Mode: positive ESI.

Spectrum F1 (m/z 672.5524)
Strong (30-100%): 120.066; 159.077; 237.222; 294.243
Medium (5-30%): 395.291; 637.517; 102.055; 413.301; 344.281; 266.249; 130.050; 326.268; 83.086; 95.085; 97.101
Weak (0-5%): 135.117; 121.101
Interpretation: Tentatively CCCCCCCCCCCCCCCCC(=O)OC(CCCCCCC)CCCCCCC(=O)NCC(=O)NC(CO)C(=O)O or a related isomer (C37H70N2O7, [M+NH4]+). Eluted at 753 s.
Fragment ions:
83.086 = C6H11+
95.085 = C7H11+
97.101 = C7H13+
102.055 = C4H8NO2+
120.066 = C4H10NO3+
121.101 = C9H13+
130.050 = C5H8NO3+
135.117 = C10H15+
159.077 = C6H11N2O3+
237.222 = C16H29O+
266.249 = C17H32NO+
294.243 = C18H32NO2+
326.268 = C19H36NO3+
344.281 = C19H38NO4+
413.301 = C22H41N2O5+
637.517 = C37H69N2O6+ loss of H2O + NH3

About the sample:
Mass spectrometer: Q Exactive
Study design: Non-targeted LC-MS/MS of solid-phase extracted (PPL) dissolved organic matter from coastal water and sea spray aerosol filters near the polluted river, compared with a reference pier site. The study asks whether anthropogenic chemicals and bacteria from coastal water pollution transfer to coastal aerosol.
Sample: run type: blank
Study: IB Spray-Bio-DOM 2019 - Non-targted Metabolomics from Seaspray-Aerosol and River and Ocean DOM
